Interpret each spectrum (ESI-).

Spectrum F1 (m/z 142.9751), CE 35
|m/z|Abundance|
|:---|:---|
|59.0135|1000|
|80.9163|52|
Tentative composition C2H4ClO5-. This ion alone may not settle the call. The spectrum may be mixed. RT 17.6 min.

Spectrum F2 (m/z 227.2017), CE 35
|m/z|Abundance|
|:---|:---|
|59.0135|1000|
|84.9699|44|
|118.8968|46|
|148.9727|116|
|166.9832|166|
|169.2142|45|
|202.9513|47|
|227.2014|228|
Ion C14H27O2-, likely [M-H]- of C14H28O2; structure open. A better scan would help confirm this. The spectrum may be mixed. RT 17.6 min.
Peak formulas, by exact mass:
- 59.0135 C2H3O2-
- 227.2014 precursor
Chance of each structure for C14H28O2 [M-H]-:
- Dodecyl acetate, CCCCCCCCCCCCOC(C)=O, p=0.22
- none of these, p=0.78

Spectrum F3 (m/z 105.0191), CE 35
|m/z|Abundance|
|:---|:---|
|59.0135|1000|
Composition C3H5O4-; not identified further. A better scan would help confirm this. RT 17.6 min.
Peak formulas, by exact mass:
- 59.0135 C2H3O2- (loss of CH2O2)

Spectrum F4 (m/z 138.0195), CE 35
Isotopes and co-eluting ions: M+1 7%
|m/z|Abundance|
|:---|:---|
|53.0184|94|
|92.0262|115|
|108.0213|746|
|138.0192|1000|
Ion C6H4NO3-, likely [M-H]- of C6H5NO3; structure open. RT 17.6 min.

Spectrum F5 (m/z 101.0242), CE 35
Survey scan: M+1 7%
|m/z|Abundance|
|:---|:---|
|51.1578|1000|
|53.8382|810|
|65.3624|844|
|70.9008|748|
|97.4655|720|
Composition C4H5O3-; not identified further. A better scan would help confirm this. Some main peaks are unassigned, so the spectrum may be mixed. RT 17.6 min.

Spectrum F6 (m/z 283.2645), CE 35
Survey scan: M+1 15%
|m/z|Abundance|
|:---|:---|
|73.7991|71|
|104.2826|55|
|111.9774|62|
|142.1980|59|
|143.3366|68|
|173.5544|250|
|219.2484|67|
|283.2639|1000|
Tentative composition C18H35O2-. A better scan would help confirm this. RT 17.7 min.

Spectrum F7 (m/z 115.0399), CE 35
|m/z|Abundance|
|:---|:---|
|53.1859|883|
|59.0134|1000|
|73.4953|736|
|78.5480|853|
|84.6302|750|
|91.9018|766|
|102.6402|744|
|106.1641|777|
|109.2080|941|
Composition C5H7O3-; not identified further. A better scan would help confirm this. Some main peaks are unassigned, so the spectrum may be mixed. The spectrum may be mixed. RT 17.7 min.

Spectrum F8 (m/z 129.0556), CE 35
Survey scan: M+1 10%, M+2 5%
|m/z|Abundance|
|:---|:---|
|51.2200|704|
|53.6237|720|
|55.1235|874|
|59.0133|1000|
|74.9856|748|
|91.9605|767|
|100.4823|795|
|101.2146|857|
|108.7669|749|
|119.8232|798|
Composition C6H9O3-; not identified further. A better scan would help confirm this. Some main peaks are unassigned, so the spectrum may be mixed. RT 17.7 min.

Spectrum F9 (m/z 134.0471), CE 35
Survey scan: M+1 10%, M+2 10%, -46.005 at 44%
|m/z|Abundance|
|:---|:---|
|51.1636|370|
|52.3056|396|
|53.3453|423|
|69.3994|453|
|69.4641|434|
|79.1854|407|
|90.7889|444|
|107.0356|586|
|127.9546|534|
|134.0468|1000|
Composition C5H4N5-; not identified further. A better scan would help confirm this. Some main peaks are unassigned, so the spectrum may be mixed. RT 17.7 min.

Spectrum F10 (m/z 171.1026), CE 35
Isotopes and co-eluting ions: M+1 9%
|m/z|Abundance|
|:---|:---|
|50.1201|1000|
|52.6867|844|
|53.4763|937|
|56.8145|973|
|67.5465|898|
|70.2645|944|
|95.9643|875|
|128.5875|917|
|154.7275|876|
Tentative composition C9H15O3-. A better scan would help confirm this. Some main peaks are unassigned, so the spectrum may be mixed. RT 17.7 min.

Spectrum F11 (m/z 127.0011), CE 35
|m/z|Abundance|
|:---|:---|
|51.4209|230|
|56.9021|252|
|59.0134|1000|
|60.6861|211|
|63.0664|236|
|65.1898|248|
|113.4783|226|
Tentative composition C3H4NaO4-. This ion alone may not settle the call. Some main peaks are unassigned, so the spectrum may be mixed. RT 17.7 min.

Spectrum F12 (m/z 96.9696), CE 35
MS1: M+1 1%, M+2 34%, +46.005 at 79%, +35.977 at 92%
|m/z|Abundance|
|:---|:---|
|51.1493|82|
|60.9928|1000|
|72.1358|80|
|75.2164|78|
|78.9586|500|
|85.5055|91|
Ion CH2ClO3-, likely [M-H]- of CH3ClO3; structure open. A better scan would help confirm this. RT 17.7 min.
Peak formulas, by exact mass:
- 60.9928 CHO3- (loss of HCl)
- 78.9586 CClO2- (loss of H2O)
Chance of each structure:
- chloromethanetriol, OC(O)(O)Cl as [M-H]-, p=0.28
- Carbonic acid, O=C(O)O as [M+Cl]-, p=0.05
- dihydroxymethyl hypochlorite, OC(O)OCl as [M-H]-, p=0.03
- none of these, p=0.64

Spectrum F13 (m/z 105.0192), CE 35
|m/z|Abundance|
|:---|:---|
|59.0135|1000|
Composition C3H5O4-; not identified further. A better scan would help confirm this. RT 17.7 min.
Peak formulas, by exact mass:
- 59.0135 C2H3O2- (loss of CH2O2)

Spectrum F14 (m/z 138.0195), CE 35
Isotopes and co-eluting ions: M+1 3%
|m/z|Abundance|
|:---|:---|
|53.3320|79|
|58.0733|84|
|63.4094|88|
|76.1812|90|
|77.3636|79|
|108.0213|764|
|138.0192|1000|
Ion C6H4NO3-, likely [M-H]- of C6H5NO3; structure open. RT 17.7 min.

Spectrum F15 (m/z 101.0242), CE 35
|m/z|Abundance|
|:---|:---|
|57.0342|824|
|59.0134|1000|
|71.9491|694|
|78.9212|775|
Tentative composition C4H5O3-. RT 17.7 min.
Peak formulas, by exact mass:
- 57.0342 C3H5O- (loss of CO2)
- 59.0134 C2H3O2- (loss of C2H2O)

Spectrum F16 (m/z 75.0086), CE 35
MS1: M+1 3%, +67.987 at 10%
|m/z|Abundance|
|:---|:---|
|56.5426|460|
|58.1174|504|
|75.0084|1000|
Tentative composition C2H3O3-. A better scan would help confirm this. RT 17.7 min.

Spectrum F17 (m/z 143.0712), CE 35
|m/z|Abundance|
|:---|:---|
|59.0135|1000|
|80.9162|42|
Ion C7H11O3-, likely [M-H]- of C7H12O3; structure open. The spectrum may be mixed. RT 17.7 min.
Peak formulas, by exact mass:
- 59.0135 C2H3O2- (loss of C5H8O)

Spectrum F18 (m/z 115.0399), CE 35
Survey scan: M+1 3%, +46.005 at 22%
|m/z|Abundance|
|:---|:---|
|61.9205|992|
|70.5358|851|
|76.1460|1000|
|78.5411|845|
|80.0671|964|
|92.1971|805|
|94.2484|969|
Composition C5H7O3-; not identified further. A better scan would help confirm this. Some main peaks are unassigned, so the spectrum may be mixed. RT 17.7 min.

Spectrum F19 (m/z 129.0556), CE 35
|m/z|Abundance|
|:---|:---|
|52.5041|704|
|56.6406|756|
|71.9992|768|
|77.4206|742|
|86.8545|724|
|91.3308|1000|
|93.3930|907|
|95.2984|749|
Tentative composition C6H9O3-. A better scan would help confirm this. Some main peaks are unassigned, so the spectrum may be mixed. RT 17.7 min.

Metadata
Organism: Vibrio cholerae
MS platform: Thermo Fusion Orbitrap
Strain: N16961 background
Method: hilic neg
Material: bacterial cells
Sample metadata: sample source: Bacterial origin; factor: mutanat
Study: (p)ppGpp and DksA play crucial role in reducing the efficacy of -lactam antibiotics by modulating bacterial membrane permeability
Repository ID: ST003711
